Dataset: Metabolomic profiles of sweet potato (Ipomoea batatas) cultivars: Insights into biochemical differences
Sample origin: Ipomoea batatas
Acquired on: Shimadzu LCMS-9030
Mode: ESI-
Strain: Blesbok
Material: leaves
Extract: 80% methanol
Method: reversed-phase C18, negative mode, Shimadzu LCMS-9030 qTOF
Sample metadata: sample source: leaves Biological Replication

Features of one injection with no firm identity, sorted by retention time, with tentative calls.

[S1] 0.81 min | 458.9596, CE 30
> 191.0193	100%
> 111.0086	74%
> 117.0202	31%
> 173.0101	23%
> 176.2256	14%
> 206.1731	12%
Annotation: Fragments with one fitting formula: 111.0086 C5H3O3-.

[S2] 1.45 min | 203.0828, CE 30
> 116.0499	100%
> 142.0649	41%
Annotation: [M-H]- of C11H12N2O2; a weak lead is Tryptophan, NC(Cc1c[nH]c2ccccc12)C(=O)O or something close to it.
Structure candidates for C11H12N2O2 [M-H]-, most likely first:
  0.47 Tryptophan, NC(Cc1c[nH]c2ccccc12)C(=O)O
  0.53 none of these
Fragment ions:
  116.0499 = C8H6N-

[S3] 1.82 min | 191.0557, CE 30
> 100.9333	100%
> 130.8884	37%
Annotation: Ion formula C7H11O6-; adduct and structure open. Possibly formed in the source. Much of the strong signal is not assigned to this ion.

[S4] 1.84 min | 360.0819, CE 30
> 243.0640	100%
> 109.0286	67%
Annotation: Ion formula C18H15O8-; adduct and structure open. What was isolated is the M+1 isotope of that ion.

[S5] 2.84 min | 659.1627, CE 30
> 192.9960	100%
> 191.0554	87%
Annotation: Tentative composition C31H31O16-. Another ion of the same compound would help confirm this. Much of the strong signal is not assigned to this ion.

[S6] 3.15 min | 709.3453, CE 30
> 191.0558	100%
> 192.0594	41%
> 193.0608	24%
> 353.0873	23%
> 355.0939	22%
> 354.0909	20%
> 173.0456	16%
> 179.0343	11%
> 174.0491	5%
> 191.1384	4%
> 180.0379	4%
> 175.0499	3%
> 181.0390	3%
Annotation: Not annotated. The spectrum may be mixed.

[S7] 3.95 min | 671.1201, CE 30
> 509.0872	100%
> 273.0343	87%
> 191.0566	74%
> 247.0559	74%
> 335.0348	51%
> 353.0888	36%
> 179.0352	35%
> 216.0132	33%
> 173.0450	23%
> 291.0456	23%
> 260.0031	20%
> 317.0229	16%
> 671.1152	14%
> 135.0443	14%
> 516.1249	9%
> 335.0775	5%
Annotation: Ranked ion formulas (unconfirmed): C31H28O15P- 0.30.

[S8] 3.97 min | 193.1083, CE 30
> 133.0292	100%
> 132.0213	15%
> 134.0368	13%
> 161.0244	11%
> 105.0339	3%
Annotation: Reads as multiply charged ion. Another ion of the same compound would help confirm this. The spectrum may be mixed.

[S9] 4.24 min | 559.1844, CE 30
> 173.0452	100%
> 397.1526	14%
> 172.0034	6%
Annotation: Likely formula C28H32O12 ([M-H]-, ion C28H31O12-). Class: Organooxygen compounds. This scan alone may not settle the call.
Fragment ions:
  173.0452 = C7H9O5-

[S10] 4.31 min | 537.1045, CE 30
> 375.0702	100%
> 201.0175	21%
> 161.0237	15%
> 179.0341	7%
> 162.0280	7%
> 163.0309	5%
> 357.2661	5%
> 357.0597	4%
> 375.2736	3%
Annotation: [M+Na-2H]- of C25H24O12; best candidate, uncertain: 3,4-di-O-caffeoylquinic acid, O=C(C=Cc1ccc(O)c(O)c1)OC1CC(O)(C(=O)O)CC(O)C1OC(=O)C=Cc1ccc(O)c(O)c1. Another ion of the same compound would help confirm this.
Fragment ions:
  201.0175 = C9H6NaO4-
  179.0341 = C9H7O4-
  161.0237 = C9H5O3-

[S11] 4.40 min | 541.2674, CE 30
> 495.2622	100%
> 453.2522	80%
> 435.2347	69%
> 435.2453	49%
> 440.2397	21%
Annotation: Ion formula C27H41O11-; adduct and structure open. This scan alone may not settle the call.

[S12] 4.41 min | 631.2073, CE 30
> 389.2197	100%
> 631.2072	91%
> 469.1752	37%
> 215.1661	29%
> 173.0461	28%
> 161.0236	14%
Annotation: Ranked ion formulas (unconfirmed): C31H36ClN2O10- 0.13.

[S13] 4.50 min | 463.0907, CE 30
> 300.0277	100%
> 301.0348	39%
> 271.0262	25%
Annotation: [M-H]- of C21H20O12; probably Hyperoside, O=c1c(OC2OC(CO)C(O)C(O)C2O)c(-c2ccc(O)c(O)c2)oc2cc(O)cc(O)c12 or a near isomer. Class: Flavonoids.
Structure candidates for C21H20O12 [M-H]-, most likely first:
  0.28 Hyperoside, O=c1c(OC2OC(CO)C(O)C(O)C2O)c(-c2ccc(O)c(O)c2)oc2cc(O)cc(O)c12
  0.09 Isoquercitroside, O=c1c(OC2OC(C(O)CO)C(O)C2O)c(-c2ccc(O)c(O)c2)oc2cc(O)cc(O)c12
  0.63 none of these
Fragment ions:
  301.0348 = C15H9O7-
  300.0277 = C15H8O7-•

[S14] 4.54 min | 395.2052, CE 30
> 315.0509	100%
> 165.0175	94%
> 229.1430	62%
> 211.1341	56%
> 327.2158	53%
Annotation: Tentative composition C19H32NaO7-. Another ion of the same compound would help confirm this.
Fragment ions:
  211.1341 = C12H19O3-
  165.0175 = C6H6NaO4-

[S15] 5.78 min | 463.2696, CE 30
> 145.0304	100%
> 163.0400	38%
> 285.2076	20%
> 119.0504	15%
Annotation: Tentative composition C26H39O7-.

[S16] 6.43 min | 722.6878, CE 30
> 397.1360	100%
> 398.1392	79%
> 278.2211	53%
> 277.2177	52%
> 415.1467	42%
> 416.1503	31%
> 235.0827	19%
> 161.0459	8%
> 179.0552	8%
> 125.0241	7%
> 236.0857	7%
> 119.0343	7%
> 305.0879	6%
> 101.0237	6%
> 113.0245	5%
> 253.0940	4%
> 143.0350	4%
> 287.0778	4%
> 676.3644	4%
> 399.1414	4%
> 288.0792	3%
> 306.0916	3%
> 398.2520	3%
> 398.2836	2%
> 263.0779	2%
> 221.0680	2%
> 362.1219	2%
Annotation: Fragments with one fitting formula: 113.0245 C5H5O3-, 101.0237 C4H5O3-. The spectrum may be mixed.
